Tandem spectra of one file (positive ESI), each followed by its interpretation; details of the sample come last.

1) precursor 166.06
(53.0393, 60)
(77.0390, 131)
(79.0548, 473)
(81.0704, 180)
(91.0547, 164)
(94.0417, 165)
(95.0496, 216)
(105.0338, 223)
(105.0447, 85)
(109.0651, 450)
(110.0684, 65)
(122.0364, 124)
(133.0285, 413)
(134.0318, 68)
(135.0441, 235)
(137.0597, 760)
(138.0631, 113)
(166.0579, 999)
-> By mass alone: 105.0447 C6H5N2+, 95.0496 C6H7O+. RT = 1.6 min

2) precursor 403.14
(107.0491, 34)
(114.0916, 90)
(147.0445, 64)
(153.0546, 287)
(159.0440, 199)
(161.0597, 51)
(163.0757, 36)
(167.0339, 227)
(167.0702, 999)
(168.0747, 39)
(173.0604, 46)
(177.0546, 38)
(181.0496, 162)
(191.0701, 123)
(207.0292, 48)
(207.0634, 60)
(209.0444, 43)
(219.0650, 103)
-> By mass alone: 153.0546 C8H9O3+, 114.0916 C6H12NO+. RT = 2.5 min

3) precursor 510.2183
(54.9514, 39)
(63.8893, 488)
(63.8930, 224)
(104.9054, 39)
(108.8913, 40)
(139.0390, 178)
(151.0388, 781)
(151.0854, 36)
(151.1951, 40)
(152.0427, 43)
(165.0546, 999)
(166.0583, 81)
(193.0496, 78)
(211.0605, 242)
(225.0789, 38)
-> By mass alone: 151.0388 C8H7O3+, 139.0390 C7H7O3+. RT = 1.6 min

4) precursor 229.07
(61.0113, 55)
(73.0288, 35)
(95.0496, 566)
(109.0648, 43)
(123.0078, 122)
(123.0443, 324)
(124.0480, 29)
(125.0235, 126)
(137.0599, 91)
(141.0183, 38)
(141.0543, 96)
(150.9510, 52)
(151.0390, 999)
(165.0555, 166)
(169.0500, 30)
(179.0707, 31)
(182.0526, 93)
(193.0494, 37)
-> By mass alone: 137.0599 C8H9O2+, 125.0235 C6H5O3+, 123.0443 C7H7O2+, 95.0496 C6H7O+. RT = 1.6 min

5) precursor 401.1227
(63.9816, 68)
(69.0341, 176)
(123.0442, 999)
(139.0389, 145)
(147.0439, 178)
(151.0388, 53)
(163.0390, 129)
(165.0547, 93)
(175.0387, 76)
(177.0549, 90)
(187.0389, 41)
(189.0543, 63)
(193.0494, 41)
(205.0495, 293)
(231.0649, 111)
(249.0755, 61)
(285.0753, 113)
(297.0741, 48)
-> By mass alone: 151.0388 C8H7O3+, 139.0389 C7H7O3+, 123.0442 C7H7O2+, 69.0341 C4H5O+. RT = 1.4 min

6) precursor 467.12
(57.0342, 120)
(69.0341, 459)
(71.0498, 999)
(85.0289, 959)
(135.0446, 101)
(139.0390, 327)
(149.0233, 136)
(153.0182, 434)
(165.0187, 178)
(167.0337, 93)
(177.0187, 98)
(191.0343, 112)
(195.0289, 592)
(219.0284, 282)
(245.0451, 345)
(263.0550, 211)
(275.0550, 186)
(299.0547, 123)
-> By mass alone: 153.0182 C7H5O4+, 149.0233 C8H5O3+, 139.0390 C7H7O3+, 85.0289 C4H5O2+. RT = 1.7 min

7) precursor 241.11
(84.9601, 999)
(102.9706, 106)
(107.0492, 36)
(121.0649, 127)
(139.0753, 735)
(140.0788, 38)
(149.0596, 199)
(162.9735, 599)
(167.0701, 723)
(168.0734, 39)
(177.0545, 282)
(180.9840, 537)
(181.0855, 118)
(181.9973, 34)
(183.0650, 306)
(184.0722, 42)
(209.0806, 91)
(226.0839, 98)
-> Probably not a sample metabolite as such: calcium adduct ion, CaC9H19N3O2+. Estimated probability 0.53. RT = 1.5 min

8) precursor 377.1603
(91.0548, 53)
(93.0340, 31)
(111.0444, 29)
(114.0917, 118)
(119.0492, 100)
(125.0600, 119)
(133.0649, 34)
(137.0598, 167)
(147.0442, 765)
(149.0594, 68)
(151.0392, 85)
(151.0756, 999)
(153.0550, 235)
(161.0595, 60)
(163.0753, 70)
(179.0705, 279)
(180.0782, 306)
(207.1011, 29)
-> By mass alone: 153.0550 C8H9O3+, 151.0756 C9H11O2+, 137.0598 C8H9O2+, 125.0600 C7H9O2+, 114.0917 C6H12NO+, 91.0548 C7H7+. RT = 2.7 min

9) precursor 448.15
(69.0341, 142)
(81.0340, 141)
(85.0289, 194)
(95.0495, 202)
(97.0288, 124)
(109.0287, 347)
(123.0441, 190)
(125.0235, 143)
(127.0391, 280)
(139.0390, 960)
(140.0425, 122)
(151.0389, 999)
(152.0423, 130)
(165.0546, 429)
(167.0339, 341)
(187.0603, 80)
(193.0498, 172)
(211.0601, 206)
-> By mass alone: 151.0389 C8H7O3+, 139.0390 C7H7O3+, 127.0391 C6H7O3+, 125.0235 C6H5O3+, 123.0441 C7H7O2+, 109.0287 C6H5O2+, 97.0288 C5H5O2+, 95.0495 C6H7O+, 85.0289 C4H5O2+, 81.0340 C5H5O+, 69.0341 C4H5O+. RT = 1.8 min

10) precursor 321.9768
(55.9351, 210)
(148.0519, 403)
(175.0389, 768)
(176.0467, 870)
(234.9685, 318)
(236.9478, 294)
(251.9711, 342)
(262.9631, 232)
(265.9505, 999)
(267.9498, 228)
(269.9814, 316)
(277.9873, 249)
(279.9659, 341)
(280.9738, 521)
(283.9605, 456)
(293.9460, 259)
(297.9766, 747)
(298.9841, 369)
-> Reads as inorganic or metal-containing ion. Estimated probability 0.80. RT = 2.1 min

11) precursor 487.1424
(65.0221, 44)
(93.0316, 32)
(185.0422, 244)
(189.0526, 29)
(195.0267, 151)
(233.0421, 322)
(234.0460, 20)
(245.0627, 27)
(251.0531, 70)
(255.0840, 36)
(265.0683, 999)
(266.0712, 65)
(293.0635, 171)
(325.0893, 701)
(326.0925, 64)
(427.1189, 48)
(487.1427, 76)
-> Not annotated. RT = 1.6 min

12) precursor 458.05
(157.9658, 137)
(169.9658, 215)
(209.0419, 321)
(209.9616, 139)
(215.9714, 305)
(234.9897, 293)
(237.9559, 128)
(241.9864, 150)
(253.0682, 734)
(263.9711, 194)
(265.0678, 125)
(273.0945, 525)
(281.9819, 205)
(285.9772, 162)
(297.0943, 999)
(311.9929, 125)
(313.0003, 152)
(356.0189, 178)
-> Unknown. RT = 1.6 min

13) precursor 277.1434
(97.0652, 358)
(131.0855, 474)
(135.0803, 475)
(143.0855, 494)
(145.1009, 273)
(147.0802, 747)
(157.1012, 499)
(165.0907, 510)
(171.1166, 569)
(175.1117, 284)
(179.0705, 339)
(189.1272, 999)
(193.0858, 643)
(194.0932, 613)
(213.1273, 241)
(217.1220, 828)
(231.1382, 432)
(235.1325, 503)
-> By mass alone: 171.1166 C13H15+, 157.1012 C12H13+, 143.0855 C11H11+, 135.0803 C9H11O+, 131.0855 C10H11+, 97.0652 C6H9O+. RT = 2.2 min

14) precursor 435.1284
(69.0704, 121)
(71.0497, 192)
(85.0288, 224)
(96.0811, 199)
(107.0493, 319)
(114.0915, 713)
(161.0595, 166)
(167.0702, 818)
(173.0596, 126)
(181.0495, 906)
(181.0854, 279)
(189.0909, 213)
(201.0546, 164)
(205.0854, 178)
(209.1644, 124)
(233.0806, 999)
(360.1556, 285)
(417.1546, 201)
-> By mass alone: 114.0915 C6H12NO+, 107.0493 C7H7O+, 96.0811 C6H10N+, 85.0288 C4H5O2+, 71.0497 C4H7O+, 69.0704 C5H9+. RT = 2.5 min

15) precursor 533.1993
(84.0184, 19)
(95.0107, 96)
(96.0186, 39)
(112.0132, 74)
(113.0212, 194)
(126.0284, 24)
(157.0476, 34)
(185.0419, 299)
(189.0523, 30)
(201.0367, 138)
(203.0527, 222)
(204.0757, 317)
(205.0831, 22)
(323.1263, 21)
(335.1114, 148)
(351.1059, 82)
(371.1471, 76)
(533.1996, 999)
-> No annotation. RT = 1.8 min

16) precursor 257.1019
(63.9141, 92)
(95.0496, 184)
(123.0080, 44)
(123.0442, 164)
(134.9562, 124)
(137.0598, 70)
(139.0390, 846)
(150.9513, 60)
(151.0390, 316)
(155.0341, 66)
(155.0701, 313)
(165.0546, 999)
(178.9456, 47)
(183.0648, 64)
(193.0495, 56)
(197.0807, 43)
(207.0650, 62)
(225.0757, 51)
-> By mass alone: 155.0701 C8H11O3+, 155.0341 C7H7O4+, 139.0390 C7H7O3+, 123.0442 C7H7O2+, 95.0496 C6H7O+. RT = 1.6 min

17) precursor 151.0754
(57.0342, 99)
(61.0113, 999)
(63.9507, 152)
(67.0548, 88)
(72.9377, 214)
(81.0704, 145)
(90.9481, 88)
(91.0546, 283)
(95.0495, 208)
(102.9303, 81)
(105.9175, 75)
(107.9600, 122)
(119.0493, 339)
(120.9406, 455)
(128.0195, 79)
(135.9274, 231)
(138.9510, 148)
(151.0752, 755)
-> By mass alone: 95.0495 C6H7O+, 91.0546 C7H7+, 81.0704 C6H9+, 67.0548 C5H7+. Commonly read as 91.0546 (benzyl or tropylium), though other structures fit. RT = 1.7 min

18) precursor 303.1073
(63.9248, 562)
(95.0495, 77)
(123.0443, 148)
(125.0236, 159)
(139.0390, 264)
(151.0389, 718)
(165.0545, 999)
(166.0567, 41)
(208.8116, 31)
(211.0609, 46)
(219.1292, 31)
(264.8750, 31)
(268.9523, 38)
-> By mass alone: 151.0389 C8H7O3+, 139.0390 C7H7O3+, 125.0236 C6H5O3+, 123.0443 C7H7O2+, 95.0495 C6H7O+. RT = 1.6 min

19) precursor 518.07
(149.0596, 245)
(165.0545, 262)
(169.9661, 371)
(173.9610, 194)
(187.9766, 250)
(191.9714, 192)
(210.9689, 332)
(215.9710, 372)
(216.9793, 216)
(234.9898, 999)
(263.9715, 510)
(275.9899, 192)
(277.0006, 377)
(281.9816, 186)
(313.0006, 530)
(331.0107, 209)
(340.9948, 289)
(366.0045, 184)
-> No confident match or formula. RT = 1.6 min

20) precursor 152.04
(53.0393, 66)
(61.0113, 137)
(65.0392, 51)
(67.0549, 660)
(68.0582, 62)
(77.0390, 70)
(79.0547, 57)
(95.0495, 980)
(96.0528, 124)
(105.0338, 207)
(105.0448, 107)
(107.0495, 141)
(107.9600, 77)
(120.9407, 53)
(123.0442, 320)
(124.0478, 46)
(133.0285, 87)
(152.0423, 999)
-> By mass alone: 105.0448 C6H5N2+, 79.0547 C6H7+, 77.0390 C6H5+. RT = 1.6 min

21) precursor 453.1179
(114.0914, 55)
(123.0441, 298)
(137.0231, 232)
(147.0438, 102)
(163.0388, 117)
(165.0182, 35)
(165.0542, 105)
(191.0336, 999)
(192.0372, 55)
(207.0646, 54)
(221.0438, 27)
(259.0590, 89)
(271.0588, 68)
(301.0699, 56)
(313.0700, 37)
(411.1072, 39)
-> By mass alone: 137.0231 C7H5O3+, 123.0441 C7H7O2+, 114.0914 C6H12NO+. RT = 2.2 min

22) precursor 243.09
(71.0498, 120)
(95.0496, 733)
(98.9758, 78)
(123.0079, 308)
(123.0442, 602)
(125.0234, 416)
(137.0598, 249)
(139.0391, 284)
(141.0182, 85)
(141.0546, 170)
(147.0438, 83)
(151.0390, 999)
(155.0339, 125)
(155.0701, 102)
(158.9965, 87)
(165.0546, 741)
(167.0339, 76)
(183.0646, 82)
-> By mass alone: 123.0442 C7H7O2+, 95.0496 C6H7O+. RT = 1.6 min

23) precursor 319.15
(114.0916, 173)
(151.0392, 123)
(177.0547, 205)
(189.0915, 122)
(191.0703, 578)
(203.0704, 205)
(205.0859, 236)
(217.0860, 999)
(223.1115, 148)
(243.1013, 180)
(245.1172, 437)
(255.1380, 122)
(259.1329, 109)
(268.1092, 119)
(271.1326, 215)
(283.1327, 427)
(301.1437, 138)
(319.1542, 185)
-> By mass alone: 114.0916 C6H12NO+. RT = 2.4 min

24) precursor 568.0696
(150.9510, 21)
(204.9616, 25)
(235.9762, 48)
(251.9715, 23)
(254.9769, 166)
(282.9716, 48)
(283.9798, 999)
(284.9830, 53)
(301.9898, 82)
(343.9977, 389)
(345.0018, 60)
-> Reads as inorganic or metal-containing ion. Estimated probability 0.80. RT = 1.5 min

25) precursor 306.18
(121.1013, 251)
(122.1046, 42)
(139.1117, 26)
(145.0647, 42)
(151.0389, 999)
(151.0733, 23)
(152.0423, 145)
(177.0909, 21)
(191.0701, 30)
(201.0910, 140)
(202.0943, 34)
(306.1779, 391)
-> By mass alone: 151.0389 C8H7O3+, 121.1013 C9H13+. RT = 2.7 min

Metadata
Source: Euphorbiaceae
Mass spectrometer: Q-Exactive Plus
Preparation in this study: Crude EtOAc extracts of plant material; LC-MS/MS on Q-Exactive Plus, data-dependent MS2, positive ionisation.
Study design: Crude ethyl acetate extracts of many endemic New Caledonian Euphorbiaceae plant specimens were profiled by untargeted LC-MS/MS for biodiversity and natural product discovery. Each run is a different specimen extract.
Setting: New Caledonia
Extract: ethyl acetate
Method: Q-Exactive Plus, ddMS2, positive mode
Material: plant crude extract
Data set: New Caledonian Euphorbiaceae part2
